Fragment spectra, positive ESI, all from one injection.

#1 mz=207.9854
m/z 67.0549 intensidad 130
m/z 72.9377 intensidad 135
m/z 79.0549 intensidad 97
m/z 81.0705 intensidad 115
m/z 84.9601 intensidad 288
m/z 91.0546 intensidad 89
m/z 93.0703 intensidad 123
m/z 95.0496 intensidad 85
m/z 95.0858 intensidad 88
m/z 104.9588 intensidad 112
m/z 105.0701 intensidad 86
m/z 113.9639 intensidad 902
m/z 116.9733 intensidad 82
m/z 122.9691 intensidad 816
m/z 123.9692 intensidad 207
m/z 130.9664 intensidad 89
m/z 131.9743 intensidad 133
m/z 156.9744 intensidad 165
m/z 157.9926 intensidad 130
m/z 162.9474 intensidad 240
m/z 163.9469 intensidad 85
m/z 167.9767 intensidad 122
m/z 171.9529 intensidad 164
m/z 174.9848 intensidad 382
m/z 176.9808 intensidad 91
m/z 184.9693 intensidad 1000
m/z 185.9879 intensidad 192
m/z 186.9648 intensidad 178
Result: Likely inorganic or metal-containing ion. Confidence 0.80. Eluted at 6.8 min.

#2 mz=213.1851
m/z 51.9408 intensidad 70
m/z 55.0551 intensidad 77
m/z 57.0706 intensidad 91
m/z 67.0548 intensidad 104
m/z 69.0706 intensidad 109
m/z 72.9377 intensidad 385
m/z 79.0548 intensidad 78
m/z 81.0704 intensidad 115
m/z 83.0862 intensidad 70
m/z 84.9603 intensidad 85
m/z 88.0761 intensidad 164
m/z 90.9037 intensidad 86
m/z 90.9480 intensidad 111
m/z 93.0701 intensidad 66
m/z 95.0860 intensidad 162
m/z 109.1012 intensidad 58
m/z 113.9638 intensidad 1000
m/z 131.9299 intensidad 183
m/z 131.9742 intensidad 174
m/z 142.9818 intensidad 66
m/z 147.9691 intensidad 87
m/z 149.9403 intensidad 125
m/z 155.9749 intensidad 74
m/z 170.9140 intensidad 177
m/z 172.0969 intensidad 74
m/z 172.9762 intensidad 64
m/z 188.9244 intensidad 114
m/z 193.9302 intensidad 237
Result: Best ion formula, uncertain: C13H25O2+. Much of the strong signal is not assigned to this ion. Eluted at 6.8 min.

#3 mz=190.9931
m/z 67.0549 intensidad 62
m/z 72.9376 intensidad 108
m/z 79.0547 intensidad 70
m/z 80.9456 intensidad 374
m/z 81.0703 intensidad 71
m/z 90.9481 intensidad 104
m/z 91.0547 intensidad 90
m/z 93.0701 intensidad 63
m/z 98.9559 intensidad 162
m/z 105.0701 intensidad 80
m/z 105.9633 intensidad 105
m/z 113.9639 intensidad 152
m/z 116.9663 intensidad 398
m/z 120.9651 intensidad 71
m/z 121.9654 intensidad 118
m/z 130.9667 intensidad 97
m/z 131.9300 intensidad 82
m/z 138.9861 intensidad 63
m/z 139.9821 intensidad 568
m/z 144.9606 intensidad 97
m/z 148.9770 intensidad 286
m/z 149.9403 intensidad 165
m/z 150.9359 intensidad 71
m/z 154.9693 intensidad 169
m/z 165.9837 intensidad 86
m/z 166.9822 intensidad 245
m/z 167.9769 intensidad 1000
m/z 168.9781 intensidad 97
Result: Likely inorganic or metal-containing ion. Confidence 0.65. Eluted at 6.8 min.

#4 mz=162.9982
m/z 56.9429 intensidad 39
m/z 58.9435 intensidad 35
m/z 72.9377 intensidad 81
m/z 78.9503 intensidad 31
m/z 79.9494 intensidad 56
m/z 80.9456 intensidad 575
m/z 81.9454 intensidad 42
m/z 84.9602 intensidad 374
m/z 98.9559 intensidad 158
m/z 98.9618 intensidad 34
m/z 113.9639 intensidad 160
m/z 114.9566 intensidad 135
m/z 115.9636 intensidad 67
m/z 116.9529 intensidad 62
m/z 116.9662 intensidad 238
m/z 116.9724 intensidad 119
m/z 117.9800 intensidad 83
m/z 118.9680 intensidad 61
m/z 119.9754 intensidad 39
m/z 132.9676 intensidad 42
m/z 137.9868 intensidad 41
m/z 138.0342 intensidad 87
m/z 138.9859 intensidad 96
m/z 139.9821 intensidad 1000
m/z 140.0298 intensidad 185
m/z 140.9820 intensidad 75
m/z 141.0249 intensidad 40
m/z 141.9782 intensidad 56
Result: Likely inorganic or metal-containing ion. Confidence 0.80. Eluted at 6.8 min.

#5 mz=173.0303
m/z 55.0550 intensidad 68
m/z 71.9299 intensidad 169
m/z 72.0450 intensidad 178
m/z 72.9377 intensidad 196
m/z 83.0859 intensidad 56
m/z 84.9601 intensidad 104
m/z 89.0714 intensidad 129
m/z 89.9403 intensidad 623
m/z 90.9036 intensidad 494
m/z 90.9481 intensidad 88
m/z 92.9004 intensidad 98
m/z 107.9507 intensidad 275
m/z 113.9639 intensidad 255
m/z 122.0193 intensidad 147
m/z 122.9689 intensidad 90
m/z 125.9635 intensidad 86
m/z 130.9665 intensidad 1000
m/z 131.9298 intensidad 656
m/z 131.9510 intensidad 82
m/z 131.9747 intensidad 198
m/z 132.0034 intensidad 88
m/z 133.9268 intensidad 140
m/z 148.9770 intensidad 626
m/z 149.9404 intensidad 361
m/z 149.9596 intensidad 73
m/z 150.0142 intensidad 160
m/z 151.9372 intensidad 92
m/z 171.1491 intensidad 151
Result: Likely inorganic or metal-containing ion. Confidence 0.80. Eluted at 6.8 min.

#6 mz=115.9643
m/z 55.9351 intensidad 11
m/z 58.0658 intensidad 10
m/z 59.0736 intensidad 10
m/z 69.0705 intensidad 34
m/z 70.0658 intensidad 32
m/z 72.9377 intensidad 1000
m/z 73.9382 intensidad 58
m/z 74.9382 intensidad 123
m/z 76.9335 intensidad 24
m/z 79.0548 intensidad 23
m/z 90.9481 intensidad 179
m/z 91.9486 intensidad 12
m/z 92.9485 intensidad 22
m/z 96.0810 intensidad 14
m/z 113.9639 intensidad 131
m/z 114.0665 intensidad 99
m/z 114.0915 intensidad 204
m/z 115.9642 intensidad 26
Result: Likely inorganic or metal-containing ion. A better scan would help confirm this. Confidence 0.69. Eluted at 6.8 min.

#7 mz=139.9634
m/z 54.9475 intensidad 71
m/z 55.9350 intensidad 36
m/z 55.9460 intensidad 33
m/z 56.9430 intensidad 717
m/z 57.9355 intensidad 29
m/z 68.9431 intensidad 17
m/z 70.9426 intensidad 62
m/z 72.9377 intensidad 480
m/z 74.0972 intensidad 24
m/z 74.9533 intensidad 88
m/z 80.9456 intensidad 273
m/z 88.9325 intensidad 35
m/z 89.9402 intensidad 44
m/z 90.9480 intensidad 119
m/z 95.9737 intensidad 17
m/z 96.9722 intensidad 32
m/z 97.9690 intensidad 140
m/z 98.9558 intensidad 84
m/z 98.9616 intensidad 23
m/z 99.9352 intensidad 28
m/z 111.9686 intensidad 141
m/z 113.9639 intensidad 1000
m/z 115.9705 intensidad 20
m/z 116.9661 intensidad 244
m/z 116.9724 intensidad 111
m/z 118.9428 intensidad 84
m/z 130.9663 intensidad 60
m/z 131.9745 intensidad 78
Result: Likely inorganic or metal-containing ion. Confidence 0.80. Eluted at 6.8 min.

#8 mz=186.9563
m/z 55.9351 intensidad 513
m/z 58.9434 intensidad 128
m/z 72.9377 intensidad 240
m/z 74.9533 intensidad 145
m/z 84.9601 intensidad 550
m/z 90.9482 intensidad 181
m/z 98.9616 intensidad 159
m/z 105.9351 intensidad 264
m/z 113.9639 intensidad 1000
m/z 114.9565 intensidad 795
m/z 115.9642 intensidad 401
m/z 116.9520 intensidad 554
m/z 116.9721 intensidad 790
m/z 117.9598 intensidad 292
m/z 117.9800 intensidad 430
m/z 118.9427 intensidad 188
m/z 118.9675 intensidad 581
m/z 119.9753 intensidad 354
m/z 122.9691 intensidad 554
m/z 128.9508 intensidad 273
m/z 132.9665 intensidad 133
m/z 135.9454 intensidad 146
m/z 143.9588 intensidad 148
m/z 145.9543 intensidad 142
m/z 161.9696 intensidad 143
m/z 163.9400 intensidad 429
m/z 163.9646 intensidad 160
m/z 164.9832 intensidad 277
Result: Likely inorganic or metal-containing ion. Confidence 0.80. Eluted at 6.8 min.

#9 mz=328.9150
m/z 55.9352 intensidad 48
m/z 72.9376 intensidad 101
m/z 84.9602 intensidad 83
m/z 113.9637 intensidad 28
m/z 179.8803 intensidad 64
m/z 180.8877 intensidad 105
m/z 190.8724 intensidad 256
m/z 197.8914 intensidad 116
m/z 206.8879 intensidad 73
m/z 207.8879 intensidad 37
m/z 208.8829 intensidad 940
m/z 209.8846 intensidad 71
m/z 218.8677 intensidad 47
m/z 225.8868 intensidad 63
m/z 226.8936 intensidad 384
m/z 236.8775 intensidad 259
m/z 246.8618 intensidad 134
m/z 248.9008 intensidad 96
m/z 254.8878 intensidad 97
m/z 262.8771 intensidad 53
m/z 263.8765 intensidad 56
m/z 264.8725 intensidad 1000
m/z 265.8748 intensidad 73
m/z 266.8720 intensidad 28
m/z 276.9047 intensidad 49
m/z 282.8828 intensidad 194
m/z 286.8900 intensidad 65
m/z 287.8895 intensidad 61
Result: Likely inorganic or metal-containing ion. Confidence 0.80. Eluted at 6.8 min.

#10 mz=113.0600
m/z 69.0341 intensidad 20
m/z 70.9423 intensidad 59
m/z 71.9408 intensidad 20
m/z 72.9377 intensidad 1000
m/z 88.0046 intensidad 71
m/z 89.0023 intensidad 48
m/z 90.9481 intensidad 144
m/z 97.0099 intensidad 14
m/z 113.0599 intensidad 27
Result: Best ion formula, uncertain: C6H9O2+. Possibly formed in the source. Much of the strong signal is not assigned to this ion. Eluted at 6.9 min.

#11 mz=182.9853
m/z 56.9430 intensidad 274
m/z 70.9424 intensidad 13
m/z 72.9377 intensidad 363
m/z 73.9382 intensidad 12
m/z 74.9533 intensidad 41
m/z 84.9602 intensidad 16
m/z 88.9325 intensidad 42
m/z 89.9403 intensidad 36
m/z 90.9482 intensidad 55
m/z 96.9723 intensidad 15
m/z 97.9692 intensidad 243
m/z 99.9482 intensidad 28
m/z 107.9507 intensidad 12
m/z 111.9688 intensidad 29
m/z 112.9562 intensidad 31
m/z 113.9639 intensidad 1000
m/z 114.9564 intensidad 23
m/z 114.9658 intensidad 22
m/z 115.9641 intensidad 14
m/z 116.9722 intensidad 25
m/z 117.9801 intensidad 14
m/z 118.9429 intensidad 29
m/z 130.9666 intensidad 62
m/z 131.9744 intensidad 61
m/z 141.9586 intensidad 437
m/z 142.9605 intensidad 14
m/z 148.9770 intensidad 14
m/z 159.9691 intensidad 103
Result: Likely inorganic or metal-containing ion. Confidence 0.80. Eluted at 6.9 min.

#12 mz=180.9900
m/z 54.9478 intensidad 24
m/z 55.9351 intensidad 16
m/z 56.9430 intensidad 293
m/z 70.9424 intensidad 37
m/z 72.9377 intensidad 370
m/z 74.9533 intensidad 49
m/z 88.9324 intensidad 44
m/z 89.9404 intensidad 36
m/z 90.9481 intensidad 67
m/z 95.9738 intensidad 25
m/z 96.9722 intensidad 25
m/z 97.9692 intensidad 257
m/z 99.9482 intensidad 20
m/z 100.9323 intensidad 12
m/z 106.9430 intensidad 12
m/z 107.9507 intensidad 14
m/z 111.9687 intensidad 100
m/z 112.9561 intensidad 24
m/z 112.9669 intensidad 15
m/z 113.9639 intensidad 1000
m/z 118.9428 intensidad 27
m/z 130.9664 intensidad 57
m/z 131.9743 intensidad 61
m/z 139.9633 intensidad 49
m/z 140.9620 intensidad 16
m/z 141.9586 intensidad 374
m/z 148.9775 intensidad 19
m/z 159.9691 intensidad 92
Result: Likely inorganic or metal-containing ion. Confidence 0.80. Eluted at 6.9 min.

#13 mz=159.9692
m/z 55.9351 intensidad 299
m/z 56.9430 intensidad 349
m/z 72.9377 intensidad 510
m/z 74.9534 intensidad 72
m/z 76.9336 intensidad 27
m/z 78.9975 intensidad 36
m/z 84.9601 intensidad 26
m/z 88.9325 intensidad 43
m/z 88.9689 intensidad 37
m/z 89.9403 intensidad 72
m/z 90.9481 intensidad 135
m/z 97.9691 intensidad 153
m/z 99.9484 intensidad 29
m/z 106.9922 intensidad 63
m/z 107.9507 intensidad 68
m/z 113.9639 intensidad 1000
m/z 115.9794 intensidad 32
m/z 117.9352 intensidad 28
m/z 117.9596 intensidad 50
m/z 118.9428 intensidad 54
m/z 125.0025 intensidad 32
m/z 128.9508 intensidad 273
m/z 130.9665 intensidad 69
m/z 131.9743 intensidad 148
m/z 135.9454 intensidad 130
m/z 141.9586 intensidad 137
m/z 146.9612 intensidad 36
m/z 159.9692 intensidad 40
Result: Likely inorganic or metal-containing ion. Confidence 0.80. Eluted at 6.9 min.

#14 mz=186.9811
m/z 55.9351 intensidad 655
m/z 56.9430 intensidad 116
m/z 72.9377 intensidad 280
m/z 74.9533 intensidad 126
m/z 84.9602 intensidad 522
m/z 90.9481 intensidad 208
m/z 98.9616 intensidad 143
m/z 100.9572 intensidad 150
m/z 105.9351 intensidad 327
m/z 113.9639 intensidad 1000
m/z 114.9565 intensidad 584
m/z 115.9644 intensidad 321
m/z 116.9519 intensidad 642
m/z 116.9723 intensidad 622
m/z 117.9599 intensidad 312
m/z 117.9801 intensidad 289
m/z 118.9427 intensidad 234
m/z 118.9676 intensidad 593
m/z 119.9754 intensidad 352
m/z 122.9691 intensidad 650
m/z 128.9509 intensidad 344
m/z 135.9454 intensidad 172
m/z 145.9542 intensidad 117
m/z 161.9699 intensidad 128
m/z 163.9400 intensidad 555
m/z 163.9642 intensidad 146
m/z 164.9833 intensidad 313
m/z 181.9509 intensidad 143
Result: Likely inorganic or metal-containing ion. Confidence 0.80. Eluted at 6.9 min.

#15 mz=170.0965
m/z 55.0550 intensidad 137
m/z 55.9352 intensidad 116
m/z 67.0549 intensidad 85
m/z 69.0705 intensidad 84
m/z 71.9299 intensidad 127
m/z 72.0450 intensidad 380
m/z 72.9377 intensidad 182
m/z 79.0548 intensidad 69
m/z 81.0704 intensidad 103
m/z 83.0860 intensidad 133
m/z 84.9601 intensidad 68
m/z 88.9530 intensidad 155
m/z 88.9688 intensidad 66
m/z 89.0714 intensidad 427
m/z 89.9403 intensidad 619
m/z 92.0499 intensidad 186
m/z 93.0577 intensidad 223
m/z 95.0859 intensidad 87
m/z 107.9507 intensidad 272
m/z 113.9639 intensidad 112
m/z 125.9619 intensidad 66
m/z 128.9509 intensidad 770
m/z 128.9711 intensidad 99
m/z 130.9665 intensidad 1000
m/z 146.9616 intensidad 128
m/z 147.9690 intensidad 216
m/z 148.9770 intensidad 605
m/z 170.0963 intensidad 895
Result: Best ion formula, uncertain: C12H12N+. Much of the strong signal is not assigned to this ion. Eluted at 6.9 min.

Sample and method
Source: Mus musculus
Acquired on: Q Exactive
Method: C8 column, positive mode, Q Exactive
Material: heart slices
Latitude and longitude as deposited: 35.19 N, 97.44 W
Extract: methanol-water (1:1)
Dataset: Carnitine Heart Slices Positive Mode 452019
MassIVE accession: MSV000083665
